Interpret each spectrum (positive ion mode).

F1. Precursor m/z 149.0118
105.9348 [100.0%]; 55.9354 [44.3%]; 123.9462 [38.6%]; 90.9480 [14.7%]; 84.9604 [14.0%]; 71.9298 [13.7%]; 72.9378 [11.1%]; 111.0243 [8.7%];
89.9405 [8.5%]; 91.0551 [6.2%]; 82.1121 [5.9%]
Likely inorganic or metal-containing ion. It comes off at 46 s. Collision energy 30.

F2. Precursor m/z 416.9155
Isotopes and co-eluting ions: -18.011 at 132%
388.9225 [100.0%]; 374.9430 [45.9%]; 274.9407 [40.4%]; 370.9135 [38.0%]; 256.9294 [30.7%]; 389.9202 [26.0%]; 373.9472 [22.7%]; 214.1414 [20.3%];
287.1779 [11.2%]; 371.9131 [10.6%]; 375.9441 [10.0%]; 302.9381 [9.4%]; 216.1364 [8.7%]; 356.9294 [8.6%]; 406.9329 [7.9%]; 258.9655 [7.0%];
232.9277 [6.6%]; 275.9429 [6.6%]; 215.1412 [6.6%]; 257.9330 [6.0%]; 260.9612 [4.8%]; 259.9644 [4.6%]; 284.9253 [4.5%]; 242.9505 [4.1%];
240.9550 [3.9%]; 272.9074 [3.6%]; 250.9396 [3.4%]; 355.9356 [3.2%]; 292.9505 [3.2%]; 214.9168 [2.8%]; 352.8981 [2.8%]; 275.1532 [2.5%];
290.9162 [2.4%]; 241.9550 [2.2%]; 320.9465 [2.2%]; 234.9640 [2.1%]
Likely inorganic or metal-containing ion. It comes off at 61 s. Collision energy 30.

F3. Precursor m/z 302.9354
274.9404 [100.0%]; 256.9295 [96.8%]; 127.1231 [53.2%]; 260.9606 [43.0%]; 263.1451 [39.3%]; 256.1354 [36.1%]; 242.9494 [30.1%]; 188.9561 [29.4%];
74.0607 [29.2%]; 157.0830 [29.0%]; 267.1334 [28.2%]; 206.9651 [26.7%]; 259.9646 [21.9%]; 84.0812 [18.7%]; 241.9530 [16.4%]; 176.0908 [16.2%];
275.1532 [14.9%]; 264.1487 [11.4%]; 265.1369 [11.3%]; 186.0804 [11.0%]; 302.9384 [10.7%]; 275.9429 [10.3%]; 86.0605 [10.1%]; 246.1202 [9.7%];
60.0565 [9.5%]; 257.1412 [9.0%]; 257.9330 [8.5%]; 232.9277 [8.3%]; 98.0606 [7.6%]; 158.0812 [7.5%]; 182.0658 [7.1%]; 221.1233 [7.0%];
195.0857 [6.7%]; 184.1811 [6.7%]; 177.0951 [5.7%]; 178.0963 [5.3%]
By mass alone: 98.0606 C5H8NO+, 86.0605 C4H8NO+, 84.0812 C5H10N+, 74.0607 C3H8NO+. The spectrum may be mixed. It comes off at 61 s. Collision energy 30.

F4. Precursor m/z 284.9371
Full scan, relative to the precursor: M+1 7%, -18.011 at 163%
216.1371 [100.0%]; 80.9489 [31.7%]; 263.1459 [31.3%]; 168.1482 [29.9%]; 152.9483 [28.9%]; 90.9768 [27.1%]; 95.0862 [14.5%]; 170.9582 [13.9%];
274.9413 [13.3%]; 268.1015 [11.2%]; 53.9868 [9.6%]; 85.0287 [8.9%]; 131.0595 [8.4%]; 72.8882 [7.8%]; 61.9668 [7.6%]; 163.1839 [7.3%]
Not annotated. It comes off at 62 s. Collision energy 30.

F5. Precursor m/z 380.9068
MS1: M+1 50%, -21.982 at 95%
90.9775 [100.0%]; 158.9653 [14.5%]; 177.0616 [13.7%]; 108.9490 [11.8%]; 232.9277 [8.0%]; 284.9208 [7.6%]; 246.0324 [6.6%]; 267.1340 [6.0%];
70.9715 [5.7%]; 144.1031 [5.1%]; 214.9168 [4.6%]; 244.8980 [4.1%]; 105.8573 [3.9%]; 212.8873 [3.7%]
Likely inorganic or metal-containing ion. It comes off at 63 s. Collision energy 30.

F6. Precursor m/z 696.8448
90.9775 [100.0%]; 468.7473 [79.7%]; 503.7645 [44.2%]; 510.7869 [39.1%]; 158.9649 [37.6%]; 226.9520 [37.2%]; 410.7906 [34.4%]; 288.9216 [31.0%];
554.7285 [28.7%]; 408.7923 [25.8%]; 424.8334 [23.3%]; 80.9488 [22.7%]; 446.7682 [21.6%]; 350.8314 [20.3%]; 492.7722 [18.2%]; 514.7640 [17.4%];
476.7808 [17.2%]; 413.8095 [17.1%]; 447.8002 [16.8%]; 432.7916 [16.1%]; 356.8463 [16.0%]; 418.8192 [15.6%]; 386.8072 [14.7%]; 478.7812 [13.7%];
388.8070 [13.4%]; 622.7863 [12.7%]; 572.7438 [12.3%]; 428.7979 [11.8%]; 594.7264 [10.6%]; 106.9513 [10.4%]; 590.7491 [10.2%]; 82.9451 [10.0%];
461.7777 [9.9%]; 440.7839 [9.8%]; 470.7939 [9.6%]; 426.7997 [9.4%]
Likely inorganic or metal-containing ion. It comes off at 66 s. Collision energy 30.

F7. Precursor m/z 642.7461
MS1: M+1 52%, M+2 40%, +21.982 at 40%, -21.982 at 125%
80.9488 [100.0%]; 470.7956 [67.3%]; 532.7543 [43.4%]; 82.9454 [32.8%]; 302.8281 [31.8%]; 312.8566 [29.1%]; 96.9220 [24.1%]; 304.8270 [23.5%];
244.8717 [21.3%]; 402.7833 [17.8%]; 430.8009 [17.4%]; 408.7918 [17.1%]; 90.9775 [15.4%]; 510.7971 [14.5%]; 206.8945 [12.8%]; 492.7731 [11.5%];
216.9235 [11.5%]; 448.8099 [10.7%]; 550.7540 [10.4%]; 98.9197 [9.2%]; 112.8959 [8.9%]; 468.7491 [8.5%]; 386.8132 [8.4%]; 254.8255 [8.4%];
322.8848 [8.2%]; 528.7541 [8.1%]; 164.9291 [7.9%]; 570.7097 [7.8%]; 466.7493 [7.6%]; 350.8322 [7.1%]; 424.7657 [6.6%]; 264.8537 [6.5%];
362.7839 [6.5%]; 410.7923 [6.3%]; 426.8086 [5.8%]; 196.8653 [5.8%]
Likely inorganic or metal-containing ion. It comes off at 67 s. Collision energy 30.

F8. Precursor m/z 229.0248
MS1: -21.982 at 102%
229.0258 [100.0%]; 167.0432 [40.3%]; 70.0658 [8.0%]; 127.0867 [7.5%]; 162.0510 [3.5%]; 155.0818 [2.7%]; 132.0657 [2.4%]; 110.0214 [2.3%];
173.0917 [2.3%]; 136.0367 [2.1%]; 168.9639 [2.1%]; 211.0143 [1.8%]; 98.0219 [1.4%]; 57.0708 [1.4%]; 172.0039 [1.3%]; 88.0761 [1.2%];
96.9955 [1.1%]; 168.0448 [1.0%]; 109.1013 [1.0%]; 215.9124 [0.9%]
Ion C6H10N2NaO4S+, likely [M+Na]+ of C6H10N2O4S; structure open. Class: Carboxylic acids and derivatives. It comes off at 90 s. Collision energy 30.
Ranked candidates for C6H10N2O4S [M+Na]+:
  O=C(O)CNC(=O)C1CS(=O)CN1 (in silico) 0.19
  none of these 0.81
Peak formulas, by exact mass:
  70.0658: C4H8N+
  110.0214: C3H5NNaO2+
  132.0657: C5H10NO3+ loss of CNNaOS
  136.0367: C5H7NNaO2+ loss of CH3NO2S
  167.0432: C5H8N2NaO3+ loss of CH2OS
  229.0258: precursor

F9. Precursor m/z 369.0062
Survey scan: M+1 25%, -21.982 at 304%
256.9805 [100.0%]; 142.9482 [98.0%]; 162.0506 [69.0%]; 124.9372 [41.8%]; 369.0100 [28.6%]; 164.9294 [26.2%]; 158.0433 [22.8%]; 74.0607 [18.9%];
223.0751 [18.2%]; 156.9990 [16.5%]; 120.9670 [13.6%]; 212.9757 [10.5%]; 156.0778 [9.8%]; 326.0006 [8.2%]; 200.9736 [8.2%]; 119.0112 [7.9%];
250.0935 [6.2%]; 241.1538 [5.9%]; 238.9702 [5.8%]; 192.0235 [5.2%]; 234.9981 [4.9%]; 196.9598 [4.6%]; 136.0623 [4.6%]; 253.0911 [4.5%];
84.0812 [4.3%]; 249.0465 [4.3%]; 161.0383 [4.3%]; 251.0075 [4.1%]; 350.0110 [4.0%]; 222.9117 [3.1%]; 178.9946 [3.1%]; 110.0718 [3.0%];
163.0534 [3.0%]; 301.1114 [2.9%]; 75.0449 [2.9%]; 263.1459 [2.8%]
By mass alone: 156.0778 C6H10N3O2+, 74.0607 C3H8NO+. It comes off at 91 s. Collision energy 30.

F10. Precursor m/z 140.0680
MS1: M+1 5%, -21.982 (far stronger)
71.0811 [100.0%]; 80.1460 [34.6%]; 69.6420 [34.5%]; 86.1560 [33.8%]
Ion formula C5H11NNaO2+; adduct and structure open. This ion alone may not settle the call. Some main peaks are unassigned, so the spectrum may be mixed. It comes off at 91 s. Collision energy 30.

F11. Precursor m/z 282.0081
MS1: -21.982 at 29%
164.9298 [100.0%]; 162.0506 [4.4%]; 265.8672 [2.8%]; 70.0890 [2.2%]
Likely inorganic or metal-containing ion. It comes off at 93 s. Collision energy 30.

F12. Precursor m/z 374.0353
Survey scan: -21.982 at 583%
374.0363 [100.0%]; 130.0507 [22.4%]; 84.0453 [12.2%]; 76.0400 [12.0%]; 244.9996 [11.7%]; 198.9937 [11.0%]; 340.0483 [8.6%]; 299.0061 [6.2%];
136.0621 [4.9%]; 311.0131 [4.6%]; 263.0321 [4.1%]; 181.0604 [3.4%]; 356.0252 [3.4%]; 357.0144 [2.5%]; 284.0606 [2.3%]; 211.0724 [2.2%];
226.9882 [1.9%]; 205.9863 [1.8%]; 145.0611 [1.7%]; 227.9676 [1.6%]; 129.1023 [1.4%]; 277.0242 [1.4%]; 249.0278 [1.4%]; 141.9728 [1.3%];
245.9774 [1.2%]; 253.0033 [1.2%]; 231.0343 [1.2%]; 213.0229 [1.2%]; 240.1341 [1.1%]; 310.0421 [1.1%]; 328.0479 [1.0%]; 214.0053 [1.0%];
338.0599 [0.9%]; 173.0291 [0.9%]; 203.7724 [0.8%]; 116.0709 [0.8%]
Neutral losses: C2H5NO2 to 299.0061. By mass alone: 145.0611 C5H9N2O3+, 136.0621 C5H6N5+, 130.0507 C5H8NO3+, 129.1023 C6H13N2O+, 76.0400 C2H6NO2+. It comes off at 98 s. Collision energy 30.

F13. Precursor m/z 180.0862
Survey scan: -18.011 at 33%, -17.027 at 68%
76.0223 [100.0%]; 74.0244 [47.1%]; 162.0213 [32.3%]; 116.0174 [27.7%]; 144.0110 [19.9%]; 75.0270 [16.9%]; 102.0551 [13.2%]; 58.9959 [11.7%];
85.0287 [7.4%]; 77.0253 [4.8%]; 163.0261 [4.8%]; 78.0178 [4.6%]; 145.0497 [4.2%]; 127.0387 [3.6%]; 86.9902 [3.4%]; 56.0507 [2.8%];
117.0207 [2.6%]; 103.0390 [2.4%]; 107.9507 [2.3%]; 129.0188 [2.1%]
Ion formula C6H14NO5+; adduct and structure open. A better scan would help confirm this. Some main peaks are unassigned, so the spectrum may be mixed. It comes off at 106 s. Collision energy 30.

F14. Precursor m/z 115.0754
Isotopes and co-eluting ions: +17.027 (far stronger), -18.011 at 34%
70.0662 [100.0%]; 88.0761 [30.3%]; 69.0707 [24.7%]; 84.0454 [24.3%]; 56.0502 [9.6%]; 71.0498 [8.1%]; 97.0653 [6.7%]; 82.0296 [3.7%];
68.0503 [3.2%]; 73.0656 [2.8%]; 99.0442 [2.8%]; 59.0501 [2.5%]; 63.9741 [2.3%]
Neutral losses: CH2O2 to 69.0707. By mass alone: 97.0653 C6H9O+, 71.0498 C4H7O+, 56.0502 C3H6N+. It comes off at 145 s. Collision energy 30.

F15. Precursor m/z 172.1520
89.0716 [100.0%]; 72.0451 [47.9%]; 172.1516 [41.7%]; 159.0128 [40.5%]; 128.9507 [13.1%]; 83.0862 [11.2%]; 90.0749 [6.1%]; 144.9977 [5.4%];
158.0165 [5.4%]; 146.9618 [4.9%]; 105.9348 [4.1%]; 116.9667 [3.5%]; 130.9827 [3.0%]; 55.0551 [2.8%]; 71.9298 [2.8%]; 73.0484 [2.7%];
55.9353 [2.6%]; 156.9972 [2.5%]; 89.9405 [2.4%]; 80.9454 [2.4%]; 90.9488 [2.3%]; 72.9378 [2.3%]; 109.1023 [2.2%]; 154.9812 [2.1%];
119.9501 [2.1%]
Tentatively 3-Cyclohexyl-1,1-dimethylurea, CN(C)C(=O)NC1CCCCC1 (C9H18N2O, [M+H]+). What was isolated is the M+1 isotope of that ion. It comes off at 153 s. Collision energy 30.

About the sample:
Species: Homo sapiens
Acquired on: Agilent 6545 QTOF
Sample metadata: strain: MDA-MB-231; genotype: KDM2B knockdown (shKDM2B); extract: 80% methanol; material: breast cancer cells; chromatography: Reversed phase; Agilent InfityLab Poroshell 120 SB-C18 (100 x 2.1mm, 2.7um)
Project: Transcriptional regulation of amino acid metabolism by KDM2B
